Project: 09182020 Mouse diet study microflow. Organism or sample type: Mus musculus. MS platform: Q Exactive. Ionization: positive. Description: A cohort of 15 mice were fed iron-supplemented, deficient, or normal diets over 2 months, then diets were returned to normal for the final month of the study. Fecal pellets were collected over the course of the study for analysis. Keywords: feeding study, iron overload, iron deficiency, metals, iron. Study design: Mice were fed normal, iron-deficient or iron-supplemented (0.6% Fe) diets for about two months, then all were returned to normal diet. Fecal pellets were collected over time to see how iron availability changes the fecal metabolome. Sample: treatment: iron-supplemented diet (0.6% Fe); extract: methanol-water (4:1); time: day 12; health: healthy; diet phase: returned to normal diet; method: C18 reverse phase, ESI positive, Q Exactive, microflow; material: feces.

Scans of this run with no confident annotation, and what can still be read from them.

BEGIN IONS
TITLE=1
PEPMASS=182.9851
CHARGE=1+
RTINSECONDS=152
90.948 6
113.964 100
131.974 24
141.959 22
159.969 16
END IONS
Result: Likely inorganic or metal-containing ion. Confidence 0.80.

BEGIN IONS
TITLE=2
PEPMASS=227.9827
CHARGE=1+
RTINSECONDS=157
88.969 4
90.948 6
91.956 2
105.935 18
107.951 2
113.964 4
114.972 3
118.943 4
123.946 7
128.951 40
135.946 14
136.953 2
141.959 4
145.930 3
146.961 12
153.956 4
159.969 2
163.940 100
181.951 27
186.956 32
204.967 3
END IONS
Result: Likely inorganic or metal-containing ion. Confidence 0.80.

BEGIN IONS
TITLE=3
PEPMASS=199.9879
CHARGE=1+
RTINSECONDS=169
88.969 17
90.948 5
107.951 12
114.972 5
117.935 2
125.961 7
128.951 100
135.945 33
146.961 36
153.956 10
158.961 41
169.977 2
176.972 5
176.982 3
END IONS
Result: Likely inorganic or metal-containing ion. Confidence 0.80.

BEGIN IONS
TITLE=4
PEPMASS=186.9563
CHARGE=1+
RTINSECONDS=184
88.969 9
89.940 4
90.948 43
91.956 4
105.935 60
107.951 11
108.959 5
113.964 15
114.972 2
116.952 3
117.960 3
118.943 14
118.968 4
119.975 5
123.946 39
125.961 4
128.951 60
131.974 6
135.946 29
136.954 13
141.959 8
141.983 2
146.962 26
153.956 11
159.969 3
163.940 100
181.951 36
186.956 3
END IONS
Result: Likely inorganic or metal-containing ion. Confidence 0.80.

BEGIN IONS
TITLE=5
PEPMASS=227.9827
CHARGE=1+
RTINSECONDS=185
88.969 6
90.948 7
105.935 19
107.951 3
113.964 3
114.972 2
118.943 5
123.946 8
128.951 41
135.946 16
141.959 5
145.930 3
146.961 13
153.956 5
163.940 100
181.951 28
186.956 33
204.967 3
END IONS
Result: Likely inorganic or metal-containing ion. Confidence 0.80.

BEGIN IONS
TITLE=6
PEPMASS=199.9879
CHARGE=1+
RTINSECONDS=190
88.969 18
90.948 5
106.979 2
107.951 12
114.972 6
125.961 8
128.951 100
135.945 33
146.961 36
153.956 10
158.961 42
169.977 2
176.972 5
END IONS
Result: Likely inorganic or metal-containing ion. Confidence 0.80.

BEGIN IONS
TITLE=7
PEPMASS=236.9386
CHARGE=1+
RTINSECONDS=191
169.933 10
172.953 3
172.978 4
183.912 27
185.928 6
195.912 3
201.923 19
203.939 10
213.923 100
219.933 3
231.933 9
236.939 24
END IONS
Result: Likely inorganic or metal-containing ion. Confidence 0.80.

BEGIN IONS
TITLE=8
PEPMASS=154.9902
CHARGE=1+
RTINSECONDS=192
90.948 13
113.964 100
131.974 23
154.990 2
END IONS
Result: Likely inorganic or metal-containing ion. Confidence 0.80.

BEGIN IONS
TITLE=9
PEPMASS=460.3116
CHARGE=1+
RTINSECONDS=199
78.054 4
87.045 7 C4H7O2+
89.060 100 C4H9O2+
133.086 94 C6H13O3+
177.112 26 C8H17O4+
221.139 7 C10H21O5+
327.201 7
368.939 5
415.254 58 C18H39O10+
460.313 25 C20H46NO10+ precursor
END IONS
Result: [M+NH4]+ of C20H42O10; best candidate, uncertain: PEG-10EO, CCOCCOCCOCCOCCOCCOCCOCCOCCOCCO. Confidence 0.54.
Ranked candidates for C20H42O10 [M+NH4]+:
PEG-10EO, CCOCCOCCOCCOCCOCCOCCOCCOCCOCCO, p=54%
none of these, p=46%

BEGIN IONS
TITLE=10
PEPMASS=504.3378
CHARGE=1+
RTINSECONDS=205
86.998 2
87.045 8 C4H7O2+
89.060 100 C4H9O2+
104.968 2
131.070 4
133.086 74 C6H13O3+
177.112 23 C8H17O4+
221.138 5 C10H21O5+
239.149 3
283.176 4 C12H27O7+
316.813 3
357.744 2
357.832 2
415.255 4
459.280 34
504.340 21 C22H50NO11+ precursor
END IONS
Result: [M+NH4]+ of C22H46O11; best candidate, uncertain: CCOCCOCCOCCOCCOCCOCCOCCOCCOCCOCCO. Confidence 0.64.
Ranked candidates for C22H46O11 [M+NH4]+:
CCOCCOCCOCCOCCOCCOCCOCCOCCOCCOCCO, p=64%
OCCOCCOCCOCCOCCCCOCCOCCOCCOCCOCCO, p=3%
none of these, p=33%

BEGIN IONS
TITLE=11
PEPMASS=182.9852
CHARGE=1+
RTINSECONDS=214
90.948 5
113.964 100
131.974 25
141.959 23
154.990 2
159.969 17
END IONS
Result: Likely inorganic or metal-containing ion. Confidence 0.80.

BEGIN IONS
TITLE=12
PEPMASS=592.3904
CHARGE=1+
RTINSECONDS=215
87.045 11 C4H7O2+
89.060 100 C4H9O2+
131.071 4
133.086 70 C6H13O3+
175.097 3
177.113 18 C8H17O4+
221.138 3
283.174 3
371.714 2
547.332 14
562.516 2
574.763 2
592.389 13 C26H58NO13+ precursor
END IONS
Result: Ion C26H58NO13+, likely [M+NH4]+ of C26H54O13; structure open. Likely class: Organooxygen compounds. Confidence 0.77.
Ranked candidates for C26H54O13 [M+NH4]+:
CCOCCOCCOCCOCCOCCOCCOCCOCCOCCOCCOCCOCCO, p=43%
OCCOCCOCCOCCOCCOCCCCOCCOCCOCCOCCOCCOCCO, p=5%
none of these, p=52%

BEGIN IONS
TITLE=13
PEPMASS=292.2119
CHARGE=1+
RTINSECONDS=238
81.071 5 C6H9+
113.060 100 C6H9O2+
117.091 6 C6H13O2+
143.833 5
166.086 12
167.090 10
188.801 5
214.201 4
247.155 7 C12H23O5+
274.217 5
END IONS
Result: Ion C14H30NO5+, likely [M+NH4]+ of C14H26O5; structure open. Confidence 0.71.
Ranked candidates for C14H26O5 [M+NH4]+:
2-[2-(2-butoxyethoxy)ethoxy]ethyl 2-methylprop-2-enoate, C=C(C)C(=O)OCCOCCOCCOCCCC, p=11%
none of these, p=89%

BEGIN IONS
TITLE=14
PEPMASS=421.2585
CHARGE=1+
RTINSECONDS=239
81.071 11 C6H9+
93.070 11 C7H9+
95.086 13 C7H11+
105.070 8 C8H9+
119.086 10 C9H11+
131.085 8 C10H11+
133.101 11 C10H13+
143.086 8 C11H11+
145.101 10 C11H13+
147.117 8 C11H15+
157.101 7 C12H13+
159.117 11 C12H15+
163.112 8 C11H15O+
171.117 8 C13H15+
197.133 11 C15H17+
209.133 8 C16H17+
243.088 44 C11H15O6+
303.212 7 C23H27+
321.222 11 C23H29O+
331.206 12 C24H27O+
339.231 20
349.215 24
357.243 9 C23H33O3+
367.227 51 C24H31O3+
378.154 100
385.237 57 C24H33O4+
403.249 35 C24H35O5+
421.260 18 C24H37O6+ precursor
END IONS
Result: Composition C24H37O6+; not identified further. Likely class: Steroids and steroid derivatives. Confidence 0.99.

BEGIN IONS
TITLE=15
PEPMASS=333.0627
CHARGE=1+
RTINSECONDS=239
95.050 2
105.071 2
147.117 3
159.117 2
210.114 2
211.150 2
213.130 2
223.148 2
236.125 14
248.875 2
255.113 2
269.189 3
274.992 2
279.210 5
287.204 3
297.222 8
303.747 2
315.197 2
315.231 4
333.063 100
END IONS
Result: Composition C12H14N4NaO4S+; not identified further. Another ion of the same compound would help confirm this.

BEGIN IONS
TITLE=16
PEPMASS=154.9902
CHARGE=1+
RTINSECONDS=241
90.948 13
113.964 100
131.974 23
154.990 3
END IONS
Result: Likely inorganic or metal-containing ion. Confidence 0.80.

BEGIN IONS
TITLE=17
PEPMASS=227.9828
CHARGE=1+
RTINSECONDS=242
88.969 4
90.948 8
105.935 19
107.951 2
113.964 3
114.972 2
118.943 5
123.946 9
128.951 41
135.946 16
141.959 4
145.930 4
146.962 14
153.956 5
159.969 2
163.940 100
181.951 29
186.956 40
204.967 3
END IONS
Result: Likely inorganic or metal-containing ion. Confidence 0.80.

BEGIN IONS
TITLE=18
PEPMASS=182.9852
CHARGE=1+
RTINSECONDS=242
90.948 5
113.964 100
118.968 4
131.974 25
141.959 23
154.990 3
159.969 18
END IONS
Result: Likely inorganic or metal-containing ion. Confidence 0.80.

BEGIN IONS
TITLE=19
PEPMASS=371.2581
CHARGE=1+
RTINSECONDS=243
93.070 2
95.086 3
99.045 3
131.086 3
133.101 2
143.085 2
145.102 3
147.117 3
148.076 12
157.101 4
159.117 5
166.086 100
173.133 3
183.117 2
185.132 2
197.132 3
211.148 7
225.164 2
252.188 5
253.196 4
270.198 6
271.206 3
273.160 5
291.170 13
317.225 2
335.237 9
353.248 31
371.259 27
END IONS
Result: Ion C24H35O3+, likely [M+H-2H2O]+ of C24H38O5; structure open. Some main peaks are unassigned, so the spectrum may be mixed.
